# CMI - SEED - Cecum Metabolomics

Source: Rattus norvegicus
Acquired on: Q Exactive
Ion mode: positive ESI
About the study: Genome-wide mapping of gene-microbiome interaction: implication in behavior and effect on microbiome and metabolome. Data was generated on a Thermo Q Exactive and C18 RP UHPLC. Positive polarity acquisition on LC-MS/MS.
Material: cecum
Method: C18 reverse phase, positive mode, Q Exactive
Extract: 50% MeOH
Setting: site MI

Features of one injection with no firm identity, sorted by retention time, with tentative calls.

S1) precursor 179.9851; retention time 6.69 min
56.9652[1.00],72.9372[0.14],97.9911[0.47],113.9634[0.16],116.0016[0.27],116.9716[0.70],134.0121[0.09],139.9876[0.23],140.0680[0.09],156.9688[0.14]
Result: Reads as inorganic or metal-containing ion.

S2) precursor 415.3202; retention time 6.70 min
147.1167[0.08] <C11H15+>,149.0265[0.07],159.1165[0.11] <C12H15+>,161.1325[0.28] <C12H17+>,255.2092[0.59] <C19H27+>,273.2202[1.00] <C19H29O+>,274.2211[0.07],390.0127[0.08],405.2795[0.08],415.3168[0.15] <C27H43O3+ (precursor)>
Result: Likely formula C27H42O3 ([M+H]+, ion C27H43O3+).
Candidates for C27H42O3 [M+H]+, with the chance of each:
  CC1COC23OC4CC5C6CCC7CC(O)CCC7(C)C6CCC5(C)C4C2(C)C3C1 8%
  CC1C=CC2(OC1)OC1CC3C4CCC5CC(O)CCC5(C)C4CCC3(C)C1C2C (in silico) 7%
  none of these 85%

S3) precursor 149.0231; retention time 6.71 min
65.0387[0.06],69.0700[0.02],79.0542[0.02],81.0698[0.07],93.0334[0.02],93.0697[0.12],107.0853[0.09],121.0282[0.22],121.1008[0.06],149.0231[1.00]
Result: Ion formula C8H5O3+; adduct and structure open.

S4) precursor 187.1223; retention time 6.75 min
83.0853[0.04] <C6H11+>,88.0212[0.14],105.0696[0.02] <C8H9+ loss of C4H6N2>,122.9644[0.04],131.0853[0.10] <C10H11+ loss of C2H4N2>,145.1011[0.17] <C11H13+ loss of CH2N2>,159.1165[0.04],163.9885[0.02],172.0996[0.02] <C11H12N2+•>,187.1225[1.00] <C12H15N2+ (precursor)>
Result: Likely formula C12H14N2 ([M+H]+, ion C12H15N2+). A better scan would help confirm this.

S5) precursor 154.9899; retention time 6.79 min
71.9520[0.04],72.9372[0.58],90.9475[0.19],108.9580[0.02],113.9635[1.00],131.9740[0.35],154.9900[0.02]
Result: Reads as inorganic or metal-containing ion.

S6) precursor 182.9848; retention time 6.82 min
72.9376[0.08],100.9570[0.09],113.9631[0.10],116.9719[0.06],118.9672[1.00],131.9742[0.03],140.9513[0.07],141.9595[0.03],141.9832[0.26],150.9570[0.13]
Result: Reads as inorganic or metal-containing ion.

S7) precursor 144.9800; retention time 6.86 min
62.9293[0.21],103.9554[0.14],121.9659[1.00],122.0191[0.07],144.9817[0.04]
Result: Reads as inorganic or metal-containing ion.

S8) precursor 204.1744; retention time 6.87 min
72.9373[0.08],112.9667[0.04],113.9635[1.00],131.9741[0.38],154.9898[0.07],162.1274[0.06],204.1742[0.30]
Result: Ion formula C14H22N+; adduct and structure open. Another ion of the same compound would help confirm this. Much of the strong signal is not assigned to this ion.

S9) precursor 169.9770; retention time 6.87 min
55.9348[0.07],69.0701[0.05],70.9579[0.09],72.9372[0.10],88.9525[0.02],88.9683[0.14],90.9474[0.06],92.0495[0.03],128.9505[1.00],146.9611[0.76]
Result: Reads as inorganic or metal-containing ion.

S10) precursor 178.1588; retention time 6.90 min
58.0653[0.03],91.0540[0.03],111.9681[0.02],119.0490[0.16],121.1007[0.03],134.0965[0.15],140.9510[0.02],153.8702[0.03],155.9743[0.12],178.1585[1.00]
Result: Tentative composition C12H20N+.

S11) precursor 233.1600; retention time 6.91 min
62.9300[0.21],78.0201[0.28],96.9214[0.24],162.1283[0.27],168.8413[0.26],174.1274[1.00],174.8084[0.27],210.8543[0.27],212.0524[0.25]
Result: Unknown.

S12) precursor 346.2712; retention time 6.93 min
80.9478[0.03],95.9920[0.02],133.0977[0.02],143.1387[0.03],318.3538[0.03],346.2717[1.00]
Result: Ion formula C20H37NNaO2+; adduct and structure open. Another ion of the same compound would help confirm this.

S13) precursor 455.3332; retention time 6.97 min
87.9074[0.04],115.0365[0.45] <C3H8NaO3+>,179.9590[0.04],191.0415[0.04],197.2127[0.04],264.8877[0.05],300.7670[0.04],370.3409[0.05],455.3333[1.00] <C24H48NaO6+ (precursor)>
Result: Tentative composition C24H48NaO6+.

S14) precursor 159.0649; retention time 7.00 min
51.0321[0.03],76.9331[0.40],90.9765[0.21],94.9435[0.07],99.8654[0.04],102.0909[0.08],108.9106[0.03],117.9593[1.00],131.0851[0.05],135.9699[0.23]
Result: Reads as inorganic or metal-containing ion.

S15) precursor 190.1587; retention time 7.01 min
95.0852[0.05] <C7H11+ loss of C6H9N>,96.0564[0.03],107.0855[0.04] <C8H11+ loss of C5H9N>,109.1012[0.03] <C8H13+ loss of C5H7N>,121.1005[0.04] <C9H13+ loss of C4H7N>,135.1166[0.05] <C10H15+ loss of C3H5N>,148.0863[0.03],148.1117[0.34] <C10H14N+ loss of C3H6>,149.0232[0.42],190.1584[1.00] <C13H20N+ (precursor)>
Result: Ion formula C13H20N+; adduct and structure open.

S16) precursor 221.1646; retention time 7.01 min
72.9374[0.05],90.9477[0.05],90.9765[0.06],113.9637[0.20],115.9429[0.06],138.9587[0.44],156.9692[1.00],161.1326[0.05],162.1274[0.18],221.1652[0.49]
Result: Reads as inorganic or metal-containing ion.

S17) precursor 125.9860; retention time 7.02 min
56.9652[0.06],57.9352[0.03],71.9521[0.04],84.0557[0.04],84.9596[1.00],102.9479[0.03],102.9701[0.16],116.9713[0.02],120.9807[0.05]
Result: Reads as inorganic or metal-containing ion.

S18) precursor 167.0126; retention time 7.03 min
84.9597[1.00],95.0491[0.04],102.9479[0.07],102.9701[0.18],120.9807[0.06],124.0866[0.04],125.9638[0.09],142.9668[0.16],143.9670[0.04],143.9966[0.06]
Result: Reads as inorganic or metal-containing ion.

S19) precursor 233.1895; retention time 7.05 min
107.0852[0.16] <C8H11+>,121.1008[0.26] <C9H13+>,147.1168[0.17] <C11H15+ loss of C5H10O>,148.1120[0.59],159.1168[0.19] <C12H15+ loss of C4H10O>,173.1324[0.26] <C13H17+ loss of C3H8O>,174.1275[0.86],175.1475[0.34] <C13H19+ loss of C3H6O>,215.1794[0.75] <C16H23+ loss of H2O>,233.1893[1.00] <C16H25O+ (precursor)>
Result: Tentative composition C16H25O+.
Candidates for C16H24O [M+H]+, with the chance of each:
  CC(C)=CC1=C(C)C=C2CCC(C)(O)C2(C)C1 8%
  CC(=O)C1(C)C=C2C=CCC(C)(C)C2CC1C 4%
  C=C1CCCC(C)(C)C1C=CC(C)=CC(C)=O 3%
  none of these 85%

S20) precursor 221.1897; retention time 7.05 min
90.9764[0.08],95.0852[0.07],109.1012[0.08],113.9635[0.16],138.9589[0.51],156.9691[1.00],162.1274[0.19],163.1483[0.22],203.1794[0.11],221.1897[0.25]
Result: Likely formula C15H24O ([M+H]+, ion C15H25O+). Much of the strong signal is not assigned to this ion.

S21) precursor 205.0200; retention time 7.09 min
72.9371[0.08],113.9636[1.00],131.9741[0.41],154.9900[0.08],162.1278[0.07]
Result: Reads as inorganic or metal-containing ion.

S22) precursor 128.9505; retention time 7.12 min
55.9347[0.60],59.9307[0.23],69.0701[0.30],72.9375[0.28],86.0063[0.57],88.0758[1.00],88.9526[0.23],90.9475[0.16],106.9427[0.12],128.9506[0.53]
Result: Reads as iron adduct ion (FeC2H3NO2+).

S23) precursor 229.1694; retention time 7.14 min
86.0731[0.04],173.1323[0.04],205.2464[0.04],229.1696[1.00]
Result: Tentative composition C15H21N2+. Another ion of the same compound would help confirm this.

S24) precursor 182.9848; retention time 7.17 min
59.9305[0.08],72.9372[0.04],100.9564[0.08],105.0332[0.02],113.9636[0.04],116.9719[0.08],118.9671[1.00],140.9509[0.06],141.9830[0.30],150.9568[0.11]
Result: Reads as inorganic or metal-containing ion.

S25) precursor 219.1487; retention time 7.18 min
82.9450[0.14],90.9763[0.09],148.1119[0.44] <C10H14N+ loss of C3H5NO>,176.1435[0.39] <C12H18N+ loss of HNCO>,219.1505[1.00] <C13H19N2O+ (precursor)>
Result: Likely formula C13H18N2O ([M+H]+, ion C13H19N2O+).

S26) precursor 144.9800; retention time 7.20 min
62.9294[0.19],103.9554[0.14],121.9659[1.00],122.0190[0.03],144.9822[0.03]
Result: Reads as inorganic or metal-containing ion. A better scan would help confirm this.

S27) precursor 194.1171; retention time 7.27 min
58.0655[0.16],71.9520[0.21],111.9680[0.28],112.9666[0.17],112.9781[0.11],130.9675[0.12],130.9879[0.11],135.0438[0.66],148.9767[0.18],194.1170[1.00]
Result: Likely formula C11H16NO2 ([M]+, ion C11H16NO2+).

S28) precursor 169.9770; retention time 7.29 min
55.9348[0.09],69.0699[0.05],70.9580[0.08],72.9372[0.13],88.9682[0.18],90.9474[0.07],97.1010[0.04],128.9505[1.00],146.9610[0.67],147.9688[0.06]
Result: Reads as inorganic or metal-containing ion.

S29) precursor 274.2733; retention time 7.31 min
88.0758[0.10] <C4H10NO+>,106.0860[0.05] <C4H12NO2+>,274.2734[1.00] <C16H36NO2+ (precursor)>
Result: Tentatively Lauryldiethanolamine, CCCCCCCCCCCCN(CCO)CCO or a related isomer (C16H35NO2, [M+H]+). A better scan would help confirm this.
Candidates, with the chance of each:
  Lauryldiethanolamine, CCCCCCCCCCCCN(CCO)CCO as [M+H]+ 63%
  Palmitic acid, CCCCCCCCCCCCCCCC(=O)O as [M+NH4]+ 11%
  none of these 26%

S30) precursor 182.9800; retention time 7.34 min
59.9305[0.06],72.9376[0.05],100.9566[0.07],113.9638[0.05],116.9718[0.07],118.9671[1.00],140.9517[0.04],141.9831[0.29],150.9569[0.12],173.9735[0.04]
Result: Reads as inorganic or metal-containing ion.

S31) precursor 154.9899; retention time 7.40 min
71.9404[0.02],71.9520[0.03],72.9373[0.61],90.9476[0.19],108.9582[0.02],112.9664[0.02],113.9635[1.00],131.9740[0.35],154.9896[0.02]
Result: Reads as inorganic or metal-containing ion.

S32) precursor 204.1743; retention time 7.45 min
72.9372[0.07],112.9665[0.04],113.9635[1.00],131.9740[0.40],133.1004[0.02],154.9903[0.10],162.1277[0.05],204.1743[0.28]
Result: Ion formula C14H22N+; adduct and structure open. Another ion of the same compound would help confirm this. Much of the strong signal is not assigned to this ion.

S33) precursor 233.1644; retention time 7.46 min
106.0249[0.06],134.0188[0.05],148.1118[0.12] <C10H14N+ loss of C4H7NO>,174.1277[0.34] <C12H16N+ loss of C2H5NO>,233.1650[1.00] <C14H21N2O+ (precursor)>
Result: Likely formula C14H20N2O ([M+H]+, ion C14H21N2O+).

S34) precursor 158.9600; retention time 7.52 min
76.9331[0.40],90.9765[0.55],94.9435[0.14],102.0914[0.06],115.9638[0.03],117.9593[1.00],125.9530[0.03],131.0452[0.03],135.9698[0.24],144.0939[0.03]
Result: Reads as inorganic or metal-containing ion.
